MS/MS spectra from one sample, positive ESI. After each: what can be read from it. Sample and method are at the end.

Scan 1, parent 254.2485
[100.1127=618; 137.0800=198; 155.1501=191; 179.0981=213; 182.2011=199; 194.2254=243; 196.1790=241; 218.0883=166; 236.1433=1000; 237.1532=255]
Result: Tentative composition C16H32NO+. Much of the strong signal is not assigned to this ion. It comes off at 30.7 min.

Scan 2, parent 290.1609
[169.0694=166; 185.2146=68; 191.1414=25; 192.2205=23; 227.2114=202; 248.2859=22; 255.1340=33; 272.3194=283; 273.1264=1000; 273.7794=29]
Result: The ion is C13H24NO6+. A better scan would help confirm this. Much of the strong signal is not assigned to this ion. It comes off at 30.9 min.

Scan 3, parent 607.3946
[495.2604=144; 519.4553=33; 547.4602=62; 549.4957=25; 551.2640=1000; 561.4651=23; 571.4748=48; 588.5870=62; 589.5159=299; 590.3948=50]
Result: Tentative composition C38H56O4P+. A better scan would help confirm this. Much of the strong signal is not assigned to this ion. It comes off at 31.1 min.

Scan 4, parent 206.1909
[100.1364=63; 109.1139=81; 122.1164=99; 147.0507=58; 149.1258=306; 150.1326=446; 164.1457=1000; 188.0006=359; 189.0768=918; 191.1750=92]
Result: Tentative composition C14H24N+. A better scan would help confirm this. Much of the strong signal is not assigned to this ion. It comes off at 31.2 min.

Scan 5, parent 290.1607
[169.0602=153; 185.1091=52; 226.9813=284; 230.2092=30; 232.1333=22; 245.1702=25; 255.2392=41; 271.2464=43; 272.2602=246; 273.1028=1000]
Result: The ion is C13H24NO6+. A better scan would help confirm this. Much of the strong signal is not assigned to this ion. It comes off at 31.6 min.

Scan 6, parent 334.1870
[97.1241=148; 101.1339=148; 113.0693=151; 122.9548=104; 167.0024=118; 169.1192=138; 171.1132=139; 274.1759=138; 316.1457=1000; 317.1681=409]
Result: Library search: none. No formula scored well. Fragments with one fitting formula: 171.1132 C8H15N2O2+. It comes off at 31.7 min.

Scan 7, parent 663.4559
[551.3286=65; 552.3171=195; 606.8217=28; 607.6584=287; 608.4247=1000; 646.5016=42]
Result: The ion is C42H64O4P+. A better scan would help confirm this. It comes off at 31.9 min.

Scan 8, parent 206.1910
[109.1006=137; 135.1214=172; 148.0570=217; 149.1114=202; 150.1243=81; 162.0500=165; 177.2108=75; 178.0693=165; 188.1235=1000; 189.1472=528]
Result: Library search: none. No formula scored well. It comes off at 32.0 min.

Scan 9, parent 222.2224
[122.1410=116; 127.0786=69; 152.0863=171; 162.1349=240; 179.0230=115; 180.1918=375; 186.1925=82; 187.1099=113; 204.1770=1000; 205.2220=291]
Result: Tentative composition C15H28N+. A better scan would help confirm this. Much of the strong signal is not assigned to this ion. It comes off at 32.6 min.

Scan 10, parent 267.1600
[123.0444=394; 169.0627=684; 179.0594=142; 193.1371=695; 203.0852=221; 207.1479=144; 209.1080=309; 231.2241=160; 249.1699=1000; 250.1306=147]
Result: The ion is C15H23O4+. A better scan would help confirm this. Much of the strong signal is not assigned to this ion. It comes off at 33.3 min.

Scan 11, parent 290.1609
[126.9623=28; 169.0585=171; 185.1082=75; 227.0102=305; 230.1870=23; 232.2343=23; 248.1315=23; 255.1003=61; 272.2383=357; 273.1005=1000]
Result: The ion is C13H24NO6+. A better scan would help confirm this. Much of the strong signal is not assigned to this ion. It comes off at 33.5 min.

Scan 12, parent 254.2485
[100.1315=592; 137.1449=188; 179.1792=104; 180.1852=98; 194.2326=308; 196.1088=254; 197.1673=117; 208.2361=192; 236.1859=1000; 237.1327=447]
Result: Tentative composition C16H32NO+. A better scan would help confirm this. Much of the strong signal is not assigned to this ion. It comes off at 33.7 min.

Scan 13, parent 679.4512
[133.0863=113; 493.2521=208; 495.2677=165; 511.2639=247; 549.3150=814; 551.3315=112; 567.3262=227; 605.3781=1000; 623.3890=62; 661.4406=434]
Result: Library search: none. Tentative formulas, best first: C32H63N4O11+ (score 0.10, explains 90%). Precursor loses H2O to 661.4406. Fragments with one fitting formula: 133.0863 C6H13O3+. It comes off at 33.9 min.

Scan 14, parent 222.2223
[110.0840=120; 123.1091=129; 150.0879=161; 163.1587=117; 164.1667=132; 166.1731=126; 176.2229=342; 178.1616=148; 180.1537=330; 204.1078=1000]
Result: Tentative composition C15H28N+. Much of the strong signal is not assigned to this ion. It comes off at 34.0 min.

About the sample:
Organism: Homo sapiens
MS platform: LTQ Orbitrap Velos
Study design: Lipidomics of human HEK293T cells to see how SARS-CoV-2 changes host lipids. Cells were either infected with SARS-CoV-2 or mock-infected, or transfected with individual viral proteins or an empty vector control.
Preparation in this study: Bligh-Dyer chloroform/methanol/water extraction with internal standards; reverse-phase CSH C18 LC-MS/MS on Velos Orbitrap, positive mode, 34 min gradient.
This injection: time: 24 h; material: cells; treatment: SARS-CoV-2 infection (USA-WA1/2020); strain: HEK293T-ACE2
Study: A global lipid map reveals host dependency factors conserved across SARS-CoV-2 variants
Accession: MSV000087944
